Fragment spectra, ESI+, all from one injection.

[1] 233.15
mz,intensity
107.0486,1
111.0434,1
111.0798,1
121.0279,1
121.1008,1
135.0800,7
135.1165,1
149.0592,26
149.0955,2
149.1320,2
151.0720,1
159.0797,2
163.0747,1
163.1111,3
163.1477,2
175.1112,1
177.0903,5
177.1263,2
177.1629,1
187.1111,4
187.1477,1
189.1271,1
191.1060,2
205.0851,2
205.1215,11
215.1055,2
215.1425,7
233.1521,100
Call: Small ions: 163.1477 C12H19+, 149.1320 C11H17+, 135.1165 C10H15+. Eluted at 9.4 min.

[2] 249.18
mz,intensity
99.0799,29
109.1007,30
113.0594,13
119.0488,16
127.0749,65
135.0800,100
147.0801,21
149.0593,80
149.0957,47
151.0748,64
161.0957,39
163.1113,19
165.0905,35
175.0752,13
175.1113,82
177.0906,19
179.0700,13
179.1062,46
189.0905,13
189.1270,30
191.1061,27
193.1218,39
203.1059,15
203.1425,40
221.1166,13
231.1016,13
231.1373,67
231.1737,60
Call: Unknown. Eluted at 7.4 min.

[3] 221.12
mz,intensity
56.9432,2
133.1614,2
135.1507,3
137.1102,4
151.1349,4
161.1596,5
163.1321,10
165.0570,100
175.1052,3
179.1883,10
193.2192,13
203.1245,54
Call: Small ions: 163.1321 C8H19O3+. Eluted at 8.6 min.

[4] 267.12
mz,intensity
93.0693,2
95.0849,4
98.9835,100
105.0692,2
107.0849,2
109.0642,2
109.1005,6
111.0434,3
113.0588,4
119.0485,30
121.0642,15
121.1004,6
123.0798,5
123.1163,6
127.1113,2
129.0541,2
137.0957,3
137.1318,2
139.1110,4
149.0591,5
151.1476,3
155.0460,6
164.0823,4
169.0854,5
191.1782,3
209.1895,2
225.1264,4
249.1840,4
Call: Small ions: 123.1163 C9H15+, 121.1004 C9H13+, 109.1005 C8H13+. Eluted at 7.5 min.

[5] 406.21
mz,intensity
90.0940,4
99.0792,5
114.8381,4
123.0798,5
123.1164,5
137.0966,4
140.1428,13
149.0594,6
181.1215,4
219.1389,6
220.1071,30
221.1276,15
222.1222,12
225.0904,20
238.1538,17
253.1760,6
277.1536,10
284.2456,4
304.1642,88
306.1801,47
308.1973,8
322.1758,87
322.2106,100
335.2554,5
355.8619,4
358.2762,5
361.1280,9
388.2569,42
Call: Small ions: 140.1428 C9H18N+, 123.1164 C9H15+. Eluted at 7.7 min.

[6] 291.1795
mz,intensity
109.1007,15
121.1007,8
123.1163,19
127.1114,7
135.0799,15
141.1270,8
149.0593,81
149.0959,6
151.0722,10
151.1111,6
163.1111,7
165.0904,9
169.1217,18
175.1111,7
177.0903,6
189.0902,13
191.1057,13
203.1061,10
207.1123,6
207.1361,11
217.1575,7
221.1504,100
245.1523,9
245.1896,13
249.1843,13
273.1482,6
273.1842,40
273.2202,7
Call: Small ions: 141.1270 C9H17O+, 127.1114 C8H15O+, 123.1163 C9H15+, 109.1007 C8H13+. Eluted at 9.3 min.

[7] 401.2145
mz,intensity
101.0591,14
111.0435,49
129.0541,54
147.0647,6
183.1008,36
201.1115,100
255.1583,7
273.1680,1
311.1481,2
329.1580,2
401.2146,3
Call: The ion at 201.1115 would be the monomer if this is a proton-bound dimer. Eluted at 7.5 min.

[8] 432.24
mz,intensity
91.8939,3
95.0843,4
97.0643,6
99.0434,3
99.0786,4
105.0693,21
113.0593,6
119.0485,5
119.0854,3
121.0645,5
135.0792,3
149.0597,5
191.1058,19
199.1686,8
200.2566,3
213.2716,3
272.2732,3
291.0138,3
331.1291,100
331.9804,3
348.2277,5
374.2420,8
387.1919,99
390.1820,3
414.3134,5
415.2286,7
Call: Small ions: 121.0645 C8H9O+, 113.0593 C6H9O2+, 105.0693 C8H9+. Eluted at 8.9 min.

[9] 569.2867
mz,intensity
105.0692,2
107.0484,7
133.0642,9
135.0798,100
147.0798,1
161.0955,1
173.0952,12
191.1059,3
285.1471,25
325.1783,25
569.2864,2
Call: Unassigned. Eluted at 9.1 min.

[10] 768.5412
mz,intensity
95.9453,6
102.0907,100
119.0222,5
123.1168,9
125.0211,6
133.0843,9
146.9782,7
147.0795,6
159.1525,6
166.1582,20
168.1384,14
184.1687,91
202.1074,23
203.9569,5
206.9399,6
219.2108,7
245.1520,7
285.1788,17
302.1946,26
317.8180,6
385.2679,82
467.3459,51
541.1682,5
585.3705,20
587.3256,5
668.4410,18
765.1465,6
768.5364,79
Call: Small ions: 168.1384 C10H18NO+, 166.1582 C11H20N+, 123.1168 C9H15+. Eluted at 8.8 min.

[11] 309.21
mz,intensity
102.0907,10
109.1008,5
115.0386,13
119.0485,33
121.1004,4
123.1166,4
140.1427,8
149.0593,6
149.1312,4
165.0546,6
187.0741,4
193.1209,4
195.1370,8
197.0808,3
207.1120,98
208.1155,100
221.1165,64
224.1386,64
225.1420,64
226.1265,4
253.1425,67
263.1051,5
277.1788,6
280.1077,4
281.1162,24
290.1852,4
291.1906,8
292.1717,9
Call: Small ions: 140.1427 C9H18N+, 109.1008 C8H13+. Eluted at 8.5 min.

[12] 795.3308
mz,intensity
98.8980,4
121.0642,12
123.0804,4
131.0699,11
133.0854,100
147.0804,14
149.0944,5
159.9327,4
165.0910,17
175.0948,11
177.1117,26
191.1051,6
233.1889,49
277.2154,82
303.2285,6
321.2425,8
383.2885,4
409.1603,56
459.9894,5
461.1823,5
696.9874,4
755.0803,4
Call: Small ions: 165.0910 C10H13O2+, 131.0699 C6H11O3+. Eluted at 7.6 min.

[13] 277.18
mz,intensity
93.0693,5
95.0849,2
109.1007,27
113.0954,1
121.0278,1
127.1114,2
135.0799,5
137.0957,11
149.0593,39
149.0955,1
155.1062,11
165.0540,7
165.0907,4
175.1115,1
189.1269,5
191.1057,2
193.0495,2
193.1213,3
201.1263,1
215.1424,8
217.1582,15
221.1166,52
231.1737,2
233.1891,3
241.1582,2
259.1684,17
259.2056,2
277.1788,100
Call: Small ions: 155.1062 C9H15O2+, 137.0957 C9H13O+, 109.1007 C8H13+, 93.0693 C7H9+. Eluted at 9.0 min.

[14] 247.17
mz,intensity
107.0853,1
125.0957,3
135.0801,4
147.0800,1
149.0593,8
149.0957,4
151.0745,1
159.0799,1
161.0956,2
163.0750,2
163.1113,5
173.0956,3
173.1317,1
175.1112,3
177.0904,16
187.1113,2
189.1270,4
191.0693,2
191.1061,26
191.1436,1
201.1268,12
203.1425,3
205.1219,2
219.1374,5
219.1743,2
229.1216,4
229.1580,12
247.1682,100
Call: Small ions: 163.1113 C11H15O+, 149.0957 C10H13O+, 135.0801 C9H11O+, 125.0957 C8H13O+. Eluted at 8.4 min.

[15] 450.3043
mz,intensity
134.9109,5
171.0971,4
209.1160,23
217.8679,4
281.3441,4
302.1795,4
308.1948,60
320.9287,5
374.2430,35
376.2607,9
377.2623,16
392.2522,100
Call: Not annotated. Eluted at 8.5 min.

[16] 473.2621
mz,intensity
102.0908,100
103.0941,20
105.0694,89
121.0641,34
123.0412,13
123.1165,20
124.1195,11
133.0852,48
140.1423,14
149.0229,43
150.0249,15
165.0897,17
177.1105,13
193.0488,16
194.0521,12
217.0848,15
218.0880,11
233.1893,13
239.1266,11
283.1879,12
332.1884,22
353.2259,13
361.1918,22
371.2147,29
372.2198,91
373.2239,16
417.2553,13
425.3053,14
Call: Small ions: 140.1423 C9H18N+, 123.1165 C9H15+, 105.0694 C8H9+. Eluted at 8.9 min.

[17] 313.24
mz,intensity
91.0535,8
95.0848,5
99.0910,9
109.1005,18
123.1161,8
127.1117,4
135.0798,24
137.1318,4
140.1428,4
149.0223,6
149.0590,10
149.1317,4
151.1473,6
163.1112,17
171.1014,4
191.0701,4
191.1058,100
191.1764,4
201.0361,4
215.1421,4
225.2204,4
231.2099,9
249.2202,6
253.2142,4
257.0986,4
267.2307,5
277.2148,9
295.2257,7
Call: Small ions: 151.1473 C11H19+, 123.1161 C9H15+, 109.1005 C8H13+, 99.0910 C5H11N2+, 95.0848 C7H11+, 91.0535 C7H7+. Eluted at 8.8 min.

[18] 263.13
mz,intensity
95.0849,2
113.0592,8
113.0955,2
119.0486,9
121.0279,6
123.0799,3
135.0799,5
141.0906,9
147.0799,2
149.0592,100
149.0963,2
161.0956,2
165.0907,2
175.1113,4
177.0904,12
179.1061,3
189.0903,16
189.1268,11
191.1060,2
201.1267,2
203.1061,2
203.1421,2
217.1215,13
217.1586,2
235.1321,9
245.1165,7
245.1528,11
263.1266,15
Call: Small ions: 141.0906 C8H13O2+. Eluted at 7.5 min.

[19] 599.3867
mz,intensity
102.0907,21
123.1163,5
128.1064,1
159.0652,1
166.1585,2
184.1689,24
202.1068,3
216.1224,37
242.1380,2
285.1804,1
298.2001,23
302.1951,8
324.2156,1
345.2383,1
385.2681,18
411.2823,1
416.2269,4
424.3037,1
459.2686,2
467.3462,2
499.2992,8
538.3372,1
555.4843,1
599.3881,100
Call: Small ions: 166.1585 C11H20N+, 123.1163 C9H15+. Eluted at 8.8 min.

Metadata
Species: Homo sapiens
MS platform: LTQ Orbitrap Velos
Preparation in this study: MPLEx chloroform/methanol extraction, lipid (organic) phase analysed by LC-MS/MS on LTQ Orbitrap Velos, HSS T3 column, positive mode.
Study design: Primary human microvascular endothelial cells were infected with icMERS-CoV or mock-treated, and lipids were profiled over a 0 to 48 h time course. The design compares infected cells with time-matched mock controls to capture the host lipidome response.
Treatment: mock infection
Time: 48 h
Material: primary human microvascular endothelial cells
Extract: MPLEx chloroform phase (lipids)
Method: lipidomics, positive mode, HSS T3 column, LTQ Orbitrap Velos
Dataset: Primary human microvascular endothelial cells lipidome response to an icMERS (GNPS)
Keywords: omics, lipidomics, MERS-CoV
